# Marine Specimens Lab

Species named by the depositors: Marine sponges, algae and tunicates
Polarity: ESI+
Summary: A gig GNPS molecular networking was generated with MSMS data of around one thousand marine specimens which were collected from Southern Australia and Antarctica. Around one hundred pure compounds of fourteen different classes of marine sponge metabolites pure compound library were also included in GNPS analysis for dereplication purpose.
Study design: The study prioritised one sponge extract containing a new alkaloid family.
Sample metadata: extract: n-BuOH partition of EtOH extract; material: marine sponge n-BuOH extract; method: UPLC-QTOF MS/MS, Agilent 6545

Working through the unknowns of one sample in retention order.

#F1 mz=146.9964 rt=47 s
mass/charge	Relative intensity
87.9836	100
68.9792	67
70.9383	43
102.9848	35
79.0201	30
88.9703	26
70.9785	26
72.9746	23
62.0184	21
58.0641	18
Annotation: Likely inorganic or metal-containing ion. This scan alone may not settle the call.

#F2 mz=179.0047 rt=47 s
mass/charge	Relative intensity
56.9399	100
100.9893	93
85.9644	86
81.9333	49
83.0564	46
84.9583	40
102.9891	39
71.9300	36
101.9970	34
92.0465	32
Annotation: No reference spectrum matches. Formula: undetermined.

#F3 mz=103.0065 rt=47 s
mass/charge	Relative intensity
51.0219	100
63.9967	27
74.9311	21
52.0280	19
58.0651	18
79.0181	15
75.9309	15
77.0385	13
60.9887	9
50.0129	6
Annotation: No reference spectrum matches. Formula: undetermined.

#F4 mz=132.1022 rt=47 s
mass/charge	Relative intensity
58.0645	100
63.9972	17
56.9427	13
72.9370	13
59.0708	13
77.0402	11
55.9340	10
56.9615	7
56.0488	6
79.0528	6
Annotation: C6H14NO2+; most likely C6H13NO2 as [M+H]+. No structure assigned.
Assigned peaks: 56.0488 = C3H6N+ (C3H8O2 lost); 58.0645 = C3H8N+ (C3H6O2 lost); 79.0528 = C6H7+ (2 H2O + NH3 lost)

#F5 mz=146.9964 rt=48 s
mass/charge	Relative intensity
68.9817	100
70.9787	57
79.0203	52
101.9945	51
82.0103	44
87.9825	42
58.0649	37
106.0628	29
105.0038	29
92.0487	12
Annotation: Likely inorganic or metal-containing ion. This scan alone may not settle the call.

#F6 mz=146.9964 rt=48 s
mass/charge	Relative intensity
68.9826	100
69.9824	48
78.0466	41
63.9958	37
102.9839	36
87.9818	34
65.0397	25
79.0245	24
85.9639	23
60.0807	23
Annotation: Likely inorganic or metal-containing ion. This scan alone may not settle the call.

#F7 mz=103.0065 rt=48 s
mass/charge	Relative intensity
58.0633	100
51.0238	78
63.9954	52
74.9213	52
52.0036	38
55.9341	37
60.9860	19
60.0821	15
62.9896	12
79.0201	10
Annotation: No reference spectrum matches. Formula: undetermined.

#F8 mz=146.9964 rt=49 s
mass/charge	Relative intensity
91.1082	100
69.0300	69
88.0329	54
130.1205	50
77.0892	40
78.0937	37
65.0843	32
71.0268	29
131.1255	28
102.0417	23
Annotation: Likely inorganic or metal-containing ion. This scan alone may not settle the call.

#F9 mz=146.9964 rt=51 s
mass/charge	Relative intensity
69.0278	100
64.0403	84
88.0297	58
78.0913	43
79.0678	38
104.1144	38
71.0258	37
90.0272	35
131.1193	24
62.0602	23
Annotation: Likely inorganic or metal-containing ion. This scan alone may not settle the call.

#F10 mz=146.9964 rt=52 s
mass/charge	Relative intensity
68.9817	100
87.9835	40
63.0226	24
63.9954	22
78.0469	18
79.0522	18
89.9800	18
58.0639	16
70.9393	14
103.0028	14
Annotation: Likely inorganic or metal-containing ion. This scan alone may not settle the call.

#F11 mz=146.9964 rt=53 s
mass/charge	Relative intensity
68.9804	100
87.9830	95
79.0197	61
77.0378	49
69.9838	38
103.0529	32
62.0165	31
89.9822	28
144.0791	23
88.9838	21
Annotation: Likely inorganic or metal-containing ion. This scan alone may not settle the call.

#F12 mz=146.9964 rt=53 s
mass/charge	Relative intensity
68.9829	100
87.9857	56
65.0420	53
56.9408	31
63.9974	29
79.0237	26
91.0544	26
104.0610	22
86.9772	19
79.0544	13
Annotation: Likely inorganic or metal-containing ion. This scan alone may not settle the call.

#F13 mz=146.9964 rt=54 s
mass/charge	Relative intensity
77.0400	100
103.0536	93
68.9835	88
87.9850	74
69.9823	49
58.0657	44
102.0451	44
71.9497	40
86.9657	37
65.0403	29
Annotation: Likely inorganic or metal-containing ion. This scan alone may not settle the call.

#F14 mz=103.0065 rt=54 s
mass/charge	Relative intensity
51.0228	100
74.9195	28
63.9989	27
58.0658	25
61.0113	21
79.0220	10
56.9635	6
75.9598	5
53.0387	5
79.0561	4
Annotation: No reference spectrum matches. Formula: undetermined.

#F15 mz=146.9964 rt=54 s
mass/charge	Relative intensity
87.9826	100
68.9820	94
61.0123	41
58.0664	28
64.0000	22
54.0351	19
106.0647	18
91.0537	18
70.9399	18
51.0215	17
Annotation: Likely inorganic or metal-containing ion. This scan alone may not settle the call.

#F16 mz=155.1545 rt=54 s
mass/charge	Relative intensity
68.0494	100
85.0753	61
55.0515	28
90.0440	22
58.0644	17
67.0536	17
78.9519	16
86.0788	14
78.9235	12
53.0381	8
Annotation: C9H19N2+; most likely C9H18N2 as [M+H]+. No structure assigned.
Assigned peaks: 53.0381 = C4H5+ (C5H14N2 lost); 58.0644 = C3H8N+ (C6H11N lost); 67.0536 = C5H7+ (C4H12N2 lost); 68.0494 = C4H6N+ (C5H13N lost); 85.0753 = C4H9N2+ (C5H10 lost)

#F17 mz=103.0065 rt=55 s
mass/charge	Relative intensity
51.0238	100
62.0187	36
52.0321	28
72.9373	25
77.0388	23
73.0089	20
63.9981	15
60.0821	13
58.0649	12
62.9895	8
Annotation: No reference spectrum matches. Formula: undetermined.

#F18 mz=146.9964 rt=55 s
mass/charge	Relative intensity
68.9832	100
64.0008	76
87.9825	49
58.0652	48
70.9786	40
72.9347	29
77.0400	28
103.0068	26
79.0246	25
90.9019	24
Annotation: Likely inorganic or metal-containing ion. This scan alone may not settle the call.

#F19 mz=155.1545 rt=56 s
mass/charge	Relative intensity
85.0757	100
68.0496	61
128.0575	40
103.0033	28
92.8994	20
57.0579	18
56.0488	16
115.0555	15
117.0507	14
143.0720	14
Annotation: Tentative composition C9H19N2+.
Assigned peaks: 56.0488 = C3H6N+ (C6H13N lost); 68.0496 = C4H6N+ (C5H13N lost); 85.0757 = C4H9N2+ (C5H10 lost)

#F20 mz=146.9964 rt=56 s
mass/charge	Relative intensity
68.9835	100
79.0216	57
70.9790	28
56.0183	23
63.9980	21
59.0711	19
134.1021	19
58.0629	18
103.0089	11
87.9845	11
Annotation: Likely inorganic or metal-containing ion.

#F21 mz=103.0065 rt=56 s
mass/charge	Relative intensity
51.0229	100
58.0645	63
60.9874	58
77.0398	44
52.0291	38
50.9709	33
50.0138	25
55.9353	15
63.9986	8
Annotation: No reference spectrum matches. Formula: undetermined.

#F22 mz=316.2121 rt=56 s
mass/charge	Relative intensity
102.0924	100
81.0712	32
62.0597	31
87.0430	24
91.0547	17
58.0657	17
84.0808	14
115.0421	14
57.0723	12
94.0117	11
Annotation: C16H30NO5+; most likely C16H29NO5 as [M+H]+. No structure assigned. This scan alone may not settle the call.
Candidates for C16H29NO5 [M+H]+, with the chance of each: COC(=O)CCC(=O)OCCN1C(C)(C)CC(O)CC1(C)C: 0.39; C=C(CC(=O)OC)OOCCN1C(C)(C)CC(O)CC1(C)C: 0.12; COC(=O)CCC(=O)OCCN1C(C)(C)CCC(O)C1(C)C: 0.05; other: 0.44
Assigned peaks: 58.0657 = C3H8N+; 62.0597 = C2H8NO+; 81.0712 = C6H9+; 84.0808 = C5H10N+; 87.0430 = C4H7O2+; 91.0547 = C7H7+; 102.0924 = C5H12NO+

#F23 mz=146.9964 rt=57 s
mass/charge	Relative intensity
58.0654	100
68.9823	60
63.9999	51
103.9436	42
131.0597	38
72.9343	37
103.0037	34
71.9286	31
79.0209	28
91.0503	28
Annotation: Likely inorganic or metal-containing ion. This scan alone may not settle the call.

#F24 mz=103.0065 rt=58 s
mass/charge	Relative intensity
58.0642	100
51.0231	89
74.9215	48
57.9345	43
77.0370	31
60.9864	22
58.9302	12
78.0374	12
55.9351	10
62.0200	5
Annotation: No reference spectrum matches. Formula: undetermined.

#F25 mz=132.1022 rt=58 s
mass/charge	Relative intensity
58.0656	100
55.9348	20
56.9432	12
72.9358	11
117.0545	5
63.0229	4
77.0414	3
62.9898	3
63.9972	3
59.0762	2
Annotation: C6H14NO2+; most likely C6H13NO2 as [M+H]+. No structure assigned.
Assigned peaks: 58.0656 = C3H8N+ (C3H6O2 lost)

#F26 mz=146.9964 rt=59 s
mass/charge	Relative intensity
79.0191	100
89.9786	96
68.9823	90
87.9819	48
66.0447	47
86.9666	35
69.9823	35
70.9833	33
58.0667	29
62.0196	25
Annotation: Likely inorganic or metal-containing ion. This scan alone may not settle the call.

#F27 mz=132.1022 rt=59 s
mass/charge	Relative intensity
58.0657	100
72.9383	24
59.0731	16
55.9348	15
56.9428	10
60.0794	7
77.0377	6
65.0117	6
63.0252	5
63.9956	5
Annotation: C6H14NO2+; most likely C6H13NO2 as [M+H]+. No structure assigned.
Assigned peaks: 58.0657 = C3H8N+ (C3H6O2 lost)

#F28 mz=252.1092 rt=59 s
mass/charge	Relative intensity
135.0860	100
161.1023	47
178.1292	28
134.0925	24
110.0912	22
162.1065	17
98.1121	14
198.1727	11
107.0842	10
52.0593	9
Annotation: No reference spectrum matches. Formula: undetermined.

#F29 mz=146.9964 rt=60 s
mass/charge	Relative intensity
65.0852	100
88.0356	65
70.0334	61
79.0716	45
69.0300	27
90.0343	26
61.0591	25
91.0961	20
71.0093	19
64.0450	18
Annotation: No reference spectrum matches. Formula: undetermined.

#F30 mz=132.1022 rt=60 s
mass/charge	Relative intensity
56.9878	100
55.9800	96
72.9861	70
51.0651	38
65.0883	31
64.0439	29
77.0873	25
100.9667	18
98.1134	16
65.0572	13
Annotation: Tentative composition C6H14NO2+. This scan alone may not settle the call. Much of the strong signal is not assigned to this ion.

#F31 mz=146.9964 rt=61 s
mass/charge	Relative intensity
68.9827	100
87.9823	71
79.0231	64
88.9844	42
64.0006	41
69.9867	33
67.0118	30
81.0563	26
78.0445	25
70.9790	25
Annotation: Likely inorganic or metal-containing ion. This scan alone may not settle the call.

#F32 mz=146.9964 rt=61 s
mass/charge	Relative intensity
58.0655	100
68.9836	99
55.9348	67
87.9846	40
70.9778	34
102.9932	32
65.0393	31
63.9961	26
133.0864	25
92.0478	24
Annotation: Likely inorganic or metal-containing ion. This scan alone may not settle the call.

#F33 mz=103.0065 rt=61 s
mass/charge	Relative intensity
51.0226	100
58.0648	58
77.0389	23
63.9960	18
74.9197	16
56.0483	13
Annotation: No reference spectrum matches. Formula: undetermined.

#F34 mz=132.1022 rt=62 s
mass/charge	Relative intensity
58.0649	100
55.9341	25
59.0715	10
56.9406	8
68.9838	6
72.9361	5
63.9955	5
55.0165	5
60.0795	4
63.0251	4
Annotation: C6H14NO2+; most likely C6H13NO2 as [M+H]+. No structure assigned.
Assigned peaks: 55.0165 = C3H3O+ (C3H11NO lost); 58.0649 = C3H8N+ (C3H6O2 lost); 60.0795 = C3H10N+ (C3H4O2 lost)
